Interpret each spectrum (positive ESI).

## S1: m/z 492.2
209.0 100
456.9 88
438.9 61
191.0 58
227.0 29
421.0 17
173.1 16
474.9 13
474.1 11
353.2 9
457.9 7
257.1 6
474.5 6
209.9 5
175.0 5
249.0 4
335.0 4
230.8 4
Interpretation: Ion formula probably C22H38NO11+. The call may need more than this one scan. Retention 35.9 min. CE 35.

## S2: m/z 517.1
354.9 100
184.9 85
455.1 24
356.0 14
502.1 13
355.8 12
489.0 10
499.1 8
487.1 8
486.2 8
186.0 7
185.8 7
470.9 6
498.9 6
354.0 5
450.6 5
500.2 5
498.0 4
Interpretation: Ion formula C22H22NaO13+; adduct and structure open. Another ion of the same compound would help confirm this. Retention 36.5 min. CE 35.

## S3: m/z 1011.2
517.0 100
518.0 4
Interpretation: Ion C44H44NaO26+, likely [2M+Na]+ of C22H22O13; structure open. Another ion of the same compound would help confirm this. Confidence 0.88. Retention 36.5 min. CE 35.

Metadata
Source given for the study: Lotus japonicus
Acquired on: LTQ-FT (Thermo Fisher Scientific)
Sample: ecotype: MG-20; tissue: stem; organism: Lotus japonicus
Dataset: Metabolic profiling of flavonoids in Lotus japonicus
